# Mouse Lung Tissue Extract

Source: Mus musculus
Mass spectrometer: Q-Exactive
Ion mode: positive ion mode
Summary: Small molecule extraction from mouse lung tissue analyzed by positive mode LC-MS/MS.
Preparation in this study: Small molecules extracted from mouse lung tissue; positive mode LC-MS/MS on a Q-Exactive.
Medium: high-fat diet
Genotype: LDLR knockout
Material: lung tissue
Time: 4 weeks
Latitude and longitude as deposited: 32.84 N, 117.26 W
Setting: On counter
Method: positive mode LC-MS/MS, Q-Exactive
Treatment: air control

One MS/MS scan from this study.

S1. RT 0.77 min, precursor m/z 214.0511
59.991 21 "CH2NS+", 70.066 15 "C4H8N+", 72.082 19 "C4H10N+", 73.029 18 "C3H5O2+", 74.006 78 "C2H4NS+", 76.022 20 "C2H6NS+", 84.045 23 "C4H6NO+", 84.081 35 "C5H10N+", 88.076 24 "C4H10NO+", 90.055 100 "C3H8NO2+", 98.985 23, 120.012 41 "C3H6NO2S+ (loss of C4H7NaO)", 130.050 30 "C5H8NO3+ (loss of C2H5NaS)", 149.942 19, 156.042 19, 162.024 18, 169.061 35, 179.049 28
What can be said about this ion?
Ion formula probably C7H13NNaO3S+. This ion alone may not settle the call.
